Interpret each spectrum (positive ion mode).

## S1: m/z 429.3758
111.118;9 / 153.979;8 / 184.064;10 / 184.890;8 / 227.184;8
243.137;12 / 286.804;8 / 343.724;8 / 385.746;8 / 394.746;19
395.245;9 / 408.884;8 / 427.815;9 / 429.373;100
Best ion formula, uncertain: C29H49O2+. A better scan would help confirm this. tR 698 s.

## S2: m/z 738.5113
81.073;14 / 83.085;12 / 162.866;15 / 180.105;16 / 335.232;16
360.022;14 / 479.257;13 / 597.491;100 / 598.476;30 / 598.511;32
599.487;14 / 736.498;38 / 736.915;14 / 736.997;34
Tentatively the lipid PE 36:5 (C41H72NO8P, [M+H]+). tR 719 s.

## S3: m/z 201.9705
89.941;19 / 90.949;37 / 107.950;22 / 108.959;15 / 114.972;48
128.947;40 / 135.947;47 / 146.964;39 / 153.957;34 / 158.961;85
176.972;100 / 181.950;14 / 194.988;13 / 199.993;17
No confident match or formula. tR 899 s.

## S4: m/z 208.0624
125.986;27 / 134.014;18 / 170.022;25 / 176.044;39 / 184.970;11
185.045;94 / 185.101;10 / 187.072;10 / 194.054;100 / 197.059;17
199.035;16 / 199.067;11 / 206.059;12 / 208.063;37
Unknown. tR 347 s.

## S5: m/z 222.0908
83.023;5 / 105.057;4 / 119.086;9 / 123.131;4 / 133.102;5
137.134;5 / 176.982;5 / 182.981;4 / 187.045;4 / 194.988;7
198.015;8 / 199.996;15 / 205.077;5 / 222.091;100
By mass alone: 119.086 C9H11+. tR 411 s.

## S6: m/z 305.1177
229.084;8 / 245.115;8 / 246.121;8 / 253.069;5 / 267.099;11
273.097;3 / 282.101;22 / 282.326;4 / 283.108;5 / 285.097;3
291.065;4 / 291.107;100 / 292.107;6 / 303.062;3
Ranked ion formulas (unconfirmed): C17H21O3S+ (score 0.08, explains 37%). tR 400 s.

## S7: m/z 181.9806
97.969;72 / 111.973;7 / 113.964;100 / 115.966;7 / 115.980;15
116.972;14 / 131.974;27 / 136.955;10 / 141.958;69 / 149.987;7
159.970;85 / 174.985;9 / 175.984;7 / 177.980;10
Likely inorganic or metal-containing ion. tR 900 s.

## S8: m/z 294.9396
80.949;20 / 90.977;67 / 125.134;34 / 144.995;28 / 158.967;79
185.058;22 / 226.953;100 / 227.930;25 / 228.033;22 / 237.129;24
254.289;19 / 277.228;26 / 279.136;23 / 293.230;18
Reads as salt cluster ion (C4H4O8Na5+). A better scan would help confirm this. tR 804 s.

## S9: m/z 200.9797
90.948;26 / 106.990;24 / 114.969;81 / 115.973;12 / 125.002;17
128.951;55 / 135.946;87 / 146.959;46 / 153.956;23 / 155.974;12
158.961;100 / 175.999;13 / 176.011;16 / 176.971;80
Likely inorganic or metal-containing ion. A better scan would help confirm this. tR 901 s.

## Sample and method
Organism: Citrus sinensis
Acquired on: maXis 4G
Preparation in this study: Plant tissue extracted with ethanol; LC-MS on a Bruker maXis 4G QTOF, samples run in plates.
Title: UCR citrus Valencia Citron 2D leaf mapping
